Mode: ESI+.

{"Title": 1, "SelectedIonMz": 790.4201, "data": {"120.0829": 84, "131.0547": 41, "136.0750": [40, "C8H10NO+"], "155.0814": [116, "C7H11N2O2+"], "167.1151": [51, "C4H15N4O3+"], "217.1306": [65, "C8H17N4O3+"], "229.1546": [471, "C11H21N2O3+"], "230.1641": [200, "C14H20N3+"], "231.1607": 46, "233.1289": [126, "C13H17N2O2+"], "245.1301": 66, "261.1274": 61, "286.1773": 394, "287.1814": 75, "318.1695": 40, "337.2153": 84, "382.1737": 47, "383.2291": 999, "384.2372": 117, "390.1717": 65, "393.1799": 40, "408.1933": 104, "415.2063": 58, "439.1811": 41, "496.2660": 61, "505.2444": 58, "506.2410": 43, "530.3029": 189, "627.3408": 80, "628.3444": 46, "783.8528": 52, "790.4206": [138, "C41H56N7O9+ (precursor)"]}}
Assignment: [M+H]+ of C41H55N7O9; a weak lead is CCC(C)C(NC(=O)C1CCCN1C(=O)CNC(=O)C1CCCN1C(=O)C(Cc1ccccc1)NC(=O)C1CCCN1C(=O)C(N)Cc1ccc(O)cc1)C(=O)O or something close to it. (p = 0.66). It comes off at 3.0 min.
Candidates for C41H55N7O9 [M+H]+, with the chance of each: CCC(C)C(NC(=O)C1CCCN1C(=O)CNC(=O)C1CCCN1C(=O)C(Cc1ccccc1)NC(=O)C1CCCN1C(=O)C(N)Cc1ccc(O)cc1)C(=O)O (66%) | other (34%)

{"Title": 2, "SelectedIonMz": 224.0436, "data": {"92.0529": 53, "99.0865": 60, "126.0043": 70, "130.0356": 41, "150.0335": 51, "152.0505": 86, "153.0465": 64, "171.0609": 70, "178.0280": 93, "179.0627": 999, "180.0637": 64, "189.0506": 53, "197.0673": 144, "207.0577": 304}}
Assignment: Reads as calcium adduct ion (CaC9H14NOS+). (p = 0.61). It comes off at 3.2 min.

{"Title": 3, "SelectedIonMz": 1001.5183, "data": {"148.0725": [158, "C4H10N3O3+"], "155.0907": 93, "183.1479": 172, "211.1439": 83, "229.1552": [141, "C11H21N2O3+"], "230.1169": 644, "231.1152": 104, "233.1244": 160, "240.1716": [102, "C12H22N3O2+"], "245.1257": 153, "252.1364": 149, "261.1269": 238, "269.1567": 104, "301.1862": 131, "318.1328": 81, "329.1868": 199, "337.2262": 999, "338.2218": 139, "344.1938": 79, "365.2173": 516, "366.2147": 191, "372.2101": 79, "403.2297": 120, "408.1853": 153, "423.2079": 89, "434.2613": 131, "476.2530": 126, "484.2932": 195, "505.2499": 160, "512.2927": 106, "568.2690": 83, "594.3289": 564, "595.3322": 243, "741.3967": 83, "772.4051": 191, "1001.5158": [508, "C50H69N10O12+ (precursor)"]}}
Assignment: [M+H]+ of C50H68N10O12; a weak lead is CCC(C)C(NC(=O)C1CCCN1C(=O)CNC(=O)C1CCCN1C(=O)C(Cc1ccccc1)NC(=O)C1CCCN1C(=O)C(N)Cc1ccc(O)cc1)C(=O)N1CCCC1C(=O)NC(CC(N)=O)C(=O)O or something close to it. (p = 0.51). It comes off at 2.8 min.
Candidates for C50H68N10O12 [M+H]+, with the chance of each: CCC(C)C(NC(=O)C1CCCN1C(=O)CNC(=O)C1CCCN1C(=O)C(Cc1ccccc1)NC(=O)C1CCCN1C(=O)C(N)Cc1ccc(O)cc1)C(=O)N1CCCC1C(=O)NC(CC(N)=O)C(=O)O (30%) | other (70%)

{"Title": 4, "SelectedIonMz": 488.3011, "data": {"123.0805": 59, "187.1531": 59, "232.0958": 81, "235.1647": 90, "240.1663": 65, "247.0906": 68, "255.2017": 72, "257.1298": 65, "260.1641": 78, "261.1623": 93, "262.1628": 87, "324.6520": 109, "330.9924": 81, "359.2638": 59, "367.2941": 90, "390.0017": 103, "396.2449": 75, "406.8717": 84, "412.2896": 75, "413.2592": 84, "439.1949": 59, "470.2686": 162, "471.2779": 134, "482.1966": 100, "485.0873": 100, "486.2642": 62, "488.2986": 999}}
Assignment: The ion is C26H43NNaO6+. This scan alone may not settle the call. It comes off at 3.6 min.

{"Title": 5, "SelectedIonMz": 530.3015, "data": {"70.0710": 44, "71.0692": 61, "120.0795": [100, "C8H10N+"], "127.0875": [215, "C6H11N2O+"], "155.0793": 352, "156.0829": 124, "182.1209": 44, "184.0701": [44, "C7H10N3O3+"], "184.1480": 51, "185.1354": 47, "205.0445": [51, "C6H9N2O6+"], "207.1124": [49, "C11H15N2O2+"], "229.1556": [999, "C11H21N2O3+"], "230.1516": 128, "249.0178": 52, "262.1519": 59, "263.1384": [44, "C14H19N2O3+"], "271.0919": [58, "C11H15N2O6+"], "274.1369": 47, "277.0963": 51, "279.0094": 47, "284.1470": [70, "C14H22NO5+"], "285.1435": [73, "C13H21N2O5+"], "296.1180": 47, "297.1609": [44, "C18H21N2O2+"], "302.1491": 108, "332.2224": [56, "C20H30NO3+"], "367.1512": [58, "C22H23O5+"], "372.1670": [51, "C18H22N5O4+"], "382.3108": 56, "387.7012": 68, "393.1293": 59, "399.2010": [79, "C21H27N4O4+"], "448.9460": 52, "464.7353": 45, "491.0402": 49}}
Assignment: [M+H]+ of C27H39N5O6; a weak lead is CCC(C)C(NC(=O)C1CCCN1C(=O)CNC(=O)C1CCCN1C(=O)C(N)Cc1ccccc1)C(=O)O or something close to it. Likely class: Polypeptides. This scan alone may not settle the call. (p = 0.52). It comes off at 2.9 min.
Candidates for C27H39N5O6 [M+H]+, with the chance of each: CCC(C)C(NC(=O)C1CCCN1C(=O)CNC(=O)C1CCCN1C(=O)C(N)Cc1ccccc1)C(=O)O (29%) | CC(C)CC(NC(=O)C1CCCN1C(=O)CNC(=O)C1CCCN1C(=O)C(N)Cc1ccccc1)C(=O)O (in silico) (7%) | CCC(C)C(NC(=O)C1CCCN1C(=O)C(Cc1ccccc1)NC(=O)C1CCCN1C(=O)CN)C(=O)O (3%) | other (61%)

{"Title": 6, "SelectedIonMz": 469.1421, "data": {"70.0682": 117, "148.0880": [76, "C8H10N3+"], "156.0337": 100, "183.1294": 97, "206.0688": 205, "207.0765": 79, "209.1454": 100, "211.1042": 100, "226.1628": 64, "244.1543": 114, "246.0648": 999, "247.0690": 188, "249.1361": 53, "259.0146": 67, "261.1630": 64, "268.0058": 76, "318.1213": 73, "319.0656": 70, "319.2250": 94, "323.2005": 94, "326.2097": 100, "337.1562": 67, "337.2535": 64, "353.0458": 170, "390.7080": 100}}
Assignment: Likely phenazine-1-carboxamide, NC(=O)c1cccc2nc3ccccc3nc12 (C13H9N3O, [2M+Na]+). Another ion of the same compound would help confirm this. (p = 0.79). It comes off at 3.1 min.

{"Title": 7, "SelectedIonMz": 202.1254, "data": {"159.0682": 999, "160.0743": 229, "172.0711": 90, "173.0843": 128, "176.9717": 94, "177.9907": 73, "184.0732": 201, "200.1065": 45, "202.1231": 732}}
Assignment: Ion C13H16NO+, likely [M+H]+ of C13H15NO; structure open. (p = 0.77). It comes off at 2.8 min.
Candidates for C13H15NO [M+H]+, with the chance of each: 2-butyl-1H-quinolin-4-one, CCCCc1cc(=O)c2ccccc2[nH]1 (8%) | 2-(2-methylpropyl)-1H-quinolin-4-one, CC(C)Cc1cc(=O)c2ccccc2[nH]1 (4%) | other (88%)

{"Title": 8, "SelectedIonMz": 216.1406, "data": {"118.0631": 72, "120.0415": 52, "130.0794": 76, "138.9443": 57, "144.9481": 72, "146.0816": 85, "158.0628": 57, "159.0688": 717, "160.0736": 265, "170.0456": 50, "172.0743": [89, "C11H10NO+ loss of C3H8"], "216.1398": [999, "C14H18NO+ (precursor)"]}}
Assignment: [M+H]+ of C14H17NO; best candidate, uncertain: Pseudane V, CCCCCc1cc(=O)c2ccccc2[nH]1. (p = 0.52). It comes off at 3.3 min.
Candidates for C14H17NO [M+H]+, with the chance of each: Pseudane V, CCCCCc1cc(=O)c2ccccc2[nH]1 (52%) | 2-isopentylquinoline-4-one, CC(C)CCc1cc(=O)c2ccccc2[nH]1 (10%) | other (38%)

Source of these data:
Source: Pseudomonas aeruginosa
Acquired on: microTOF LC
Preparation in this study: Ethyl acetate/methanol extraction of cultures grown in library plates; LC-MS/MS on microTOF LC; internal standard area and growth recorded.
Strain: PA14
Genotype: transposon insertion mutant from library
Extract: ethyl acetate/methanol
Dataset: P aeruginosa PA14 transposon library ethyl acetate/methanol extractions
